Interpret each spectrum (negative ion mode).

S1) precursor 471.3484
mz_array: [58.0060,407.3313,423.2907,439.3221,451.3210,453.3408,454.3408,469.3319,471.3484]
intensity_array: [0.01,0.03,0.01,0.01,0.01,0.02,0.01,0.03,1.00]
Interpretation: Ion formula C30H47O4-; adduct and structure open. Energy setting: 27.5.

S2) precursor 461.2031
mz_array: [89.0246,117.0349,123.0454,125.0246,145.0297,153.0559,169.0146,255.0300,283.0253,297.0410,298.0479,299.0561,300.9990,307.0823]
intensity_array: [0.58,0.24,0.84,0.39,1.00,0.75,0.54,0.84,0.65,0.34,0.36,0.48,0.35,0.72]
ann: ["C3H5O3-","C8H5O-","C7H7O2-","C6H5O3-","C9H5O2-","C8H9O3-","C7H5O5-",null,null,null,null,null,null,null]
Interpretation: Ion formula probably C21H33O11-. Energy setting: 27.5.

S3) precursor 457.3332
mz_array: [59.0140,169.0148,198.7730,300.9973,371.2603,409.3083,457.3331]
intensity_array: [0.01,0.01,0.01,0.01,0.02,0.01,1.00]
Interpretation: Ion formula probably C29H45O4-. Energy setting: 27.5.

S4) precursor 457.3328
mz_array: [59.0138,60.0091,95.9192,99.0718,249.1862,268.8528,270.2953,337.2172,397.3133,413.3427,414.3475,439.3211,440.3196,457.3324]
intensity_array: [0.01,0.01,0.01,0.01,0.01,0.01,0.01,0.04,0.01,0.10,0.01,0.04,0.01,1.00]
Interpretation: Ion formula C29H45O4-; adduct and structure open. Energy setting: 27.5.

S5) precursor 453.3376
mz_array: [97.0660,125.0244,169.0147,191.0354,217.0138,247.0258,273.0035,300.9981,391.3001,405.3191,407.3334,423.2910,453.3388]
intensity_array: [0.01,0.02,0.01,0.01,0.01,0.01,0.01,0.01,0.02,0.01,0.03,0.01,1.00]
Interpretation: Ion formula C30H45O3-; adduct and structure open. Energy setting: 27.5.

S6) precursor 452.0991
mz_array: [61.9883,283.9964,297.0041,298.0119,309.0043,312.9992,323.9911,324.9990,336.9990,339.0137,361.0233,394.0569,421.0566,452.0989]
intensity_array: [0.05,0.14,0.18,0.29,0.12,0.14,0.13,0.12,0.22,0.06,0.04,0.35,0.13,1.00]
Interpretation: Mass differences fit CH5N to 421.0566. Ranked ion formulas (unconfirmed): C23H18NO9-, score 0.90. Under C23H18NO9-: assigned ions: 421.0566 C22H13O9-, 394.0569 C20H12NO8-. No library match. Energy setting: 27.5.

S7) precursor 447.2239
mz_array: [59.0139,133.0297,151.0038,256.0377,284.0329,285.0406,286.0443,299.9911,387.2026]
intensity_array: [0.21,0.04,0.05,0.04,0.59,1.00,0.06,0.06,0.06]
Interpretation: Ion formula C21H35O10-; adduct and structure open. Much of the strong signal is not assigned to this ion. Energy setting: 27.5.

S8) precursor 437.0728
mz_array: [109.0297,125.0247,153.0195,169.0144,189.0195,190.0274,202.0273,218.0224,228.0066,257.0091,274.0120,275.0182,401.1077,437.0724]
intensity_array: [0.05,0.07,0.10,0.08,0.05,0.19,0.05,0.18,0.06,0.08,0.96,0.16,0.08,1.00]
ann: ["C6H5O2-","C6H5O3-","C7H5O4-","C7H5O5-",null,"C10H6O4-•",null,"C11H6O5-•",null,null,null,null,null,"C19H17O12- precursor"]
Interpretation: Tentatively O=c1c2cc(O)c(O)cc2oc2cc(O)c(OC3OC(CO)C(O)C(O)C3O)c(O)c12 or a related isomer (C19H18O12, [M-H]-). Likely class: Benzopyrans. Energy setting: 27.5.

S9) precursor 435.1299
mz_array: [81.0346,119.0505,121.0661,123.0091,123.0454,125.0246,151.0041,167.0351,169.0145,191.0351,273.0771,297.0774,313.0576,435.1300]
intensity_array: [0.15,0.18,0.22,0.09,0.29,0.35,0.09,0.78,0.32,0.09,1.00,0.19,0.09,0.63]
ann: ["C5H5O-","C8H7O-","C8H9O-",null,"C7H7O2-","C6H5O3-",null,"C8H7O4-","C7H5O5-","C10H7O4-","C15H13O5-","C17H13O5-","C13H13O9-","C21H23O10- precursor"]
Interpretation: Tentatively Phloridzin, O=C(CCc1ccc(O)cc1)c1c(O)cc(O)cc1OC1OC(CO)C(O)C(O)C1O or a related isomer (C21H24O10, [M-H]-). Likely class: Flavonoids. Energy setting: 27.5.
Structure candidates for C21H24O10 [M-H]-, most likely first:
- Phloridzin, O=C(CCc1ccc(O)cc1)c1c(O)cc(O)cc1OC1OC(CO)C(O)C(O)C1O, p=0.56
- Trilobatin, O=C(CCc1ccc(O)cc1)c1c(O)cc(OC2OC(CO)C(O)C(O)C2O)cc1O, p=0.07
- none of these, p=0.37

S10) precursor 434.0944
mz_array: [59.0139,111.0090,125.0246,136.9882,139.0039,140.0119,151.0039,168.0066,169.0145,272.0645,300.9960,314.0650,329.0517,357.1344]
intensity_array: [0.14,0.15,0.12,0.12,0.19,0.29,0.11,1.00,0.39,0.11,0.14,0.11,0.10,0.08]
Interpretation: Small ions: 125.0246 C6H5O3-, 111.0090 C5H3O3-, 59.0139 C2H3O2-. Formula: undetermined. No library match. Energy setting: 27.5.

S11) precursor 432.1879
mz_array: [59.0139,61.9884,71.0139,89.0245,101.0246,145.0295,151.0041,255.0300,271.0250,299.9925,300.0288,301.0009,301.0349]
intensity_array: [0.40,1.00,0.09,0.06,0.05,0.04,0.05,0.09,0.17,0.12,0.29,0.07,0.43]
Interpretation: Small ions: 89.0245 C3H5O3-, 71.0139 C3H3O2-, 59.0139 C2H3O2-. Formula: undetermined. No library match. Energy setting: 27.5.

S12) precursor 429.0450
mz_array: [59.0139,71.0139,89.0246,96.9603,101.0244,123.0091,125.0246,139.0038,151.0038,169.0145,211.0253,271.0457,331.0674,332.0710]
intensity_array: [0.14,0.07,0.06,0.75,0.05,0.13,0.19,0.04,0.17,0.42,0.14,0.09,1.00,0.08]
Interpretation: Mass differences fit H3PO4 to 331.0674. Small ions: 125.0246 C6H5O3-, 101.0244 C4H5O3-, 89.0246 C3H5O3-, 71.0139 C3H3O2-, 59.0139 C2H3O2-. Formula: undetermined. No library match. Energy setting: 27.5.

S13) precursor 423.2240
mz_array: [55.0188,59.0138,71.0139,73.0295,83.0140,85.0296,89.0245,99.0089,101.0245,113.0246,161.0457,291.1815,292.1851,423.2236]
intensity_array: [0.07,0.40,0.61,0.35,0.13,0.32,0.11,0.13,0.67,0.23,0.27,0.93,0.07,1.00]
ann: ["C3H3O-","C2H3O2-","C3H3O2-","C3H5O2-","C4H3O2-","C4H5O2-","C3H5O3-","C4H3O3-","C4H5O3-","C5H5O3-","C6H9O5-","C14H27O6-",null,"C19H35O10- precursor"]
Interpretation: Tentatively CCCCCCCCOC1OC(COC2OCC(O)C(O)C2O)C(O)C(O)C1O or a related isomer (C19H36O10, [M-H]-). Likely class: Fatty Acyls. Energy setting: 27.5.

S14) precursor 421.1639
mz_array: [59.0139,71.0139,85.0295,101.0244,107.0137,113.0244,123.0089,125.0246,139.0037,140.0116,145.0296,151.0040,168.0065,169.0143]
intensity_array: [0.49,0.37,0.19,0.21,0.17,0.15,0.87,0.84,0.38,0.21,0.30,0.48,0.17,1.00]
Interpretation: Ranked ion formulas (unconfirmed): C18H30O9P-, score 0.67. If right, neutral C18H31O9P, [M-H]-. Under C18H30O9P-: main product ions: 169.0143 C7H5O5-, 145.0296 C9H5O2-, 125.0246 C6H5O3-, 113.0244 C5H5O3-, 101.0244 C4H5O3-, 85.0295 C4H5O2-, 71.0139 C3H3O2-, 59.0139 C2H3O2-. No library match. Energy setting: 27.5.

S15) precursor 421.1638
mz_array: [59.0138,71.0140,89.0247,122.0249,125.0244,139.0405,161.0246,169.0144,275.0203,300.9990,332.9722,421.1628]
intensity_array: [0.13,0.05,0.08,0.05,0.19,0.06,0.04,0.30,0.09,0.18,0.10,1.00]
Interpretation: Small ions: 139.0405 C7H7O3-, 125.0244 C6H5O3-, 89.0247 C3H5O3-, 71.0140 C3H3O2-, 59.0138 C2H3O2-. Commonly read as 89.0247 (lactate), though other structures fit. Formula: undetermined. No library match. Energy setting: 27.5.

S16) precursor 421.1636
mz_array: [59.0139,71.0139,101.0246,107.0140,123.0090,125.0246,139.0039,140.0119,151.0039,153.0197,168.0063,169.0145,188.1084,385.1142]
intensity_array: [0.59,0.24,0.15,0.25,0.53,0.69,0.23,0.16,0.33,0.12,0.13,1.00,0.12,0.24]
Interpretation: Small ions: 125.0246 C6H5O3-, 101.0246 C4H5O3-, 71.0139 C3H3O2-, 59.0139 C2H3O2-. Formula: undetermined. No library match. Energy setting: 27.5.

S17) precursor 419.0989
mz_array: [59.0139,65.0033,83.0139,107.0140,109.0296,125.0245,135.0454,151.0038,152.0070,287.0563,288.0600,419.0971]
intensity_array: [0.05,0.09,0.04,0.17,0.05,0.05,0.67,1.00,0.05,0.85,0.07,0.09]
ann: ["C2H3O2-","C4HO-","C4H3O2-",null,"C6H5O2-","C6H5O3-","C8H7O2-",null,null,"C15H11O6-",null,"C20H19O10- precursor"]
Interpretation: Tentatively O=C1CC(c2ccc(O)cc2)Oc2cc(OC3OC(O)C(O)C(O)C3O)cc(O)c21 or a related isomer (C20H20O10, [M-H]-). Likely class: Flavonoids. Energy setting: 27.5.

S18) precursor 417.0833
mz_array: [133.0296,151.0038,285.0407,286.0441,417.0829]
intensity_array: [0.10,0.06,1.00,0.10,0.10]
ann: ["C8H5O2-",null,"C15H9O6-",null,"C20H17O10- precursor"]
Interpretation: Tentatively O=c1cc(-c2ccc(O)c(OC3OCC(O)C(O)C3O)c2)oc2cc(O)cc(O)c12 or a related isomer (C20H18O10, [M-H]-). Likely class: Flavonoids. Energy setting: 27.5.

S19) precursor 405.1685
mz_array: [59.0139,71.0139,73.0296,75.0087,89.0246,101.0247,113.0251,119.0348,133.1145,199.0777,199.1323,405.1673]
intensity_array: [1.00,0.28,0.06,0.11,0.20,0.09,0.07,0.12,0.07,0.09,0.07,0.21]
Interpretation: Small ions: 101.0247 C4H5O3-, 89.0246 C3H5O3-, 75.0087 C2H3O3-, 73.0296 C3H5O2-, 71.0139 C3H3O2-, 59.0139 C2H3O2-. Commonly read as 89.0246 (lactate), though other structures fit. Formula: undetermined. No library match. Energy setting: 27.5.

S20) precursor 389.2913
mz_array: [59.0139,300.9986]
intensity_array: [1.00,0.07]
ann: ["C2H3O2-",null]
Interpretation: Ion C21H41O6-, likely [M-H]- of C21H42O6; structure open. Energy setting: 27.5.

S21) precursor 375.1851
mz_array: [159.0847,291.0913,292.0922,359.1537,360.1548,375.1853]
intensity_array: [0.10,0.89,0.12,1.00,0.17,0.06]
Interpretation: Ranked ion formulas (unconfirmed): C18H31O6S-, score 0.16. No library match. Energy setting: 27.5.

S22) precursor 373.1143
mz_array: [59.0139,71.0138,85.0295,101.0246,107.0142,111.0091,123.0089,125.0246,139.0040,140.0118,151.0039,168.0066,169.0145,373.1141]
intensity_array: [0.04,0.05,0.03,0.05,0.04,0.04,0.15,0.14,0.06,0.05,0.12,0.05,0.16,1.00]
ann: ["C2H3O2-","C3H3O2-","C4H5O2-","C4H5O3-",null,"C5H3O3-",null,"C6H5O3-",null,"C6H4O4-•",null,"C7H4O5-•","C7H5O5-","C16H21O10- precursor"]
Interpretation: Tentatively CC(C)OC1OC(COC(=O)c2cc(O)c(O)c(O)c2)C(O)C(O)C1O or a related isomer (C16H22O10, [M-H]-). Likely class: Benzene and substituted derivatives. Energy setting: 27.5.
Structure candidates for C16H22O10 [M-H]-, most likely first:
- CC(C)OC1OC(COC(=O)c2cc(O)c(O)c(O)c2)C(O)C(O)C1O, p=0.15
- CCCOC1OC(COC(=O)c2cc(O)c(O)c(O)c2)C(O)C(O)C1O (in silico), p=0.04
- none of these, p=0.81

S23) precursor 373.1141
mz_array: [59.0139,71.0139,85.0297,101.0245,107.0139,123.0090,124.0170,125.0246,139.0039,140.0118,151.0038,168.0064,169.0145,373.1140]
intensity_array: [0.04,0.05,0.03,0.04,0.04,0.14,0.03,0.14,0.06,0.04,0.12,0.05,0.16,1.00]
ann: ["C2H3O2-","C3H3O2-","C4H5O2-","C4H5O3-",null,null,"C6H4O3-•","C6H5O3-",null,"C6H4O4-•",null,"C7H4O5-•","C7H5O5-","C16H21O10- precursor"]
Interpretation: Tentatively CC(C)OC1OC(COC(=O)c2cc(O)c(O)c(O)c2)C(O)C(O)C1O or a related isomer (C16H22O10, [M-H]-). Likely class: Benzene and substituted derivatives. Energy setting: 27.5.
Structure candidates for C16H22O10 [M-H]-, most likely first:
- CC(C)OC1OC(COC(=O)c2cc(O)c(O)c(O)c2)C(O)C(O)C1O, p=0.15
- CCCOC1OC(COC(=O)c2cc(O)c(O)c(O)c2)C(O)C(O)C1O (in silico), p=0.04
- none of these, p=0.81

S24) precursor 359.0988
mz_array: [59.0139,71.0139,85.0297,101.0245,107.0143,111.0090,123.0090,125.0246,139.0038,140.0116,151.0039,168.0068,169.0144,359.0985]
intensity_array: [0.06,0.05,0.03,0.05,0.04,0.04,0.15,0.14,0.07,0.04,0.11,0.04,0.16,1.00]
ann: ["C2H3O2-","C3H3O2-","C4H5O2-","C4H5O3-",null,"C5H3O3-",null,"C6H5O3-",null,"C6H4O4-•",null,"C7H4O5-•","C7H5O5-","C15H19O10- precursor"]
Interpretation: Tentatively CCOC1OC(COC(=O)c2cc(O)c(O)c(O)c2)C(O)C(O)C1O or a related isomer (C15H20O10, [M-H]-). Energy setting: 27.5.

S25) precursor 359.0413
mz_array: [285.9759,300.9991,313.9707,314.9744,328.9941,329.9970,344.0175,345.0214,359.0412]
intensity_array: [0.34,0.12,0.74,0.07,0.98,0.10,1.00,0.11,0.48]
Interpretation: Tentatively COc1cc2c(=O)oc3c(O)c(OC)c(OC)c4c(=O)oc(c1O)c2c34 or a related isomer (C17H12O9, [M-H]-). Energy setting: 27.5.

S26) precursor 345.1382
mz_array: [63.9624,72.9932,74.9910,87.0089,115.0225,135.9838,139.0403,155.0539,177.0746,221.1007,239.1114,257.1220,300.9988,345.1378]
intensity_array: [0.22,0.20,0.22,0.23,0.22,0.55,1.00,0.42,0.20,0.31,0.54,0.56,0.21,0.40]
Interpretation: Ranked ion formulas (unconfirmed): C16H25O6S-, score 0.73. If right, neutral C16H26O6S, [M-H]-. Under C16H25O6S-: peaks explained: 257.1220 C13H21O3S-, 239.1114 C13H19O2S-, 221.1007 C13H17OS-, 177.0746 C11H13S-, 155.0539 C8H11OS-, 139.0403 C7H7O3-, 115.0225 C5H7OS-, 87.0089 C3H3O3-, 74.9910 C2H3OS-, 72.9932 C2HO3-. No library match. Energy setting: 27.5.

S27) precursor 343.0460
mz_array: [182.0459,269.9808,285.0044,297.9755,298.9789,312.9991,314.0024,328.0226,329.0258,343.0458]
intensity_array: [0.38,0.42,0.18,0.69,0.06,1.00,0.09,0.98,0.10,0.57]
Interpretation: Tentatively COc1cc2c(=O)oc3c(OC)c(O)cc4c(=O)oc(c1OC)c2c34 (C17H12O8, [M-H]-). Likely class: Tannins. Energy setting: 27.5.
Structure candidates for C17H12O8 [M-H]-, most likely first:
- COc1cc2c(=O)oc3c(OC)c(O)cc4c(=O)oc(c1OC)c2c34, p=0.60
- COc1cc2oc(=O)c3c(OC)c(O)cc4oc(=O)c(c1OC)c2c43, p=0.06
- COc1c(OC)c2oc(=O)c3cc(O)c(O)c4oc(=O)c(c1C)c2c43, p=0.05
- COc1cc2c(=O)oc3c(OC)c(OC)cc4c(=O)oc(c1O)c2c34, p=0.03
- none of these, p=0.26

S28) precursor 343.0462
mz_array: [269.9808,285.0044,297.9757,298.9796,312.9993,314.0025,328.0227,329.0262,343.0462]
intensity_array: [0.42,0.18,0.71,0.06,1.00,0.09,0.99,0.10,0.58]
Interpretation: Tentatively COc1cc2c(=O)oc3c(OC)c(O)cc4c(=O)oc(c1OC)c2c34 (C17H12O8, [M-H]-). Likely class: Tannins. Energy setting: 27.5.
Structure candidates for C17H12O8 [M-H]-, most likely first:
- COc1cc2c(=O)oc3c(OC)c(O)cc4c(=O)oc(c1OC)c2c34, p=0.60
- COc1cc2oc(=O)c3c(OC)c(O)cc4oc(=O)c(c1OC)c2c43, p=0.06
- COc1c(OC)c2oc(=O)c3cc(O)c(O)c4oc(=O)c(c1C)c2c43, p=0.05
- COc1cc2c(=O)oc3c(OC)c(OC)cc4c(=O)oc(c1O)c2c34, p=0.03
- none of these, p=0.26

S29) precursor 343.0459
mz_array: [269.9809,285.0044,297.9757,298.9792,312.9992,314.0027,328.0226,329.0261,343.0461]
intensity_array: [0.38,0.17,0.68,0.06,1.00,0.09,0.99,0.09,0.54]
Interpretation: Tentatively COc1cc2c(=O)oc3c(OC)c(O)cc4c(=O)oc(c1OC)c2c34 (C17H12O8, [M-H]-). Likely class: Tannins. Energy setting: 27.5.
Structure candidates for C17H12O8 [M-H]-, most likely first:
- COc1cc2c(=O)oc3c(OC)c(O)cc4c(=O)oc(c1OC)c2c34, p=0.60
- COc1cc2oc(=O)c3c(OC)c(O)cc4oc(=O)c(c1OC)c2c43, p=0.06
- COc1c(OC)c2oc(=O)c3cc(O)c(O)c4oc(=O)c(c1C)c2c43, p=0.05
- COc1cc2c(=O)oc3c(OC)c(OC)cc4c(=O)oc(c1O)c2c34, p=0.03
- none of these, p=0.26

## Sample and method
Species named by the depositors: Punica granatum
MS platform: Q Exactive
Title: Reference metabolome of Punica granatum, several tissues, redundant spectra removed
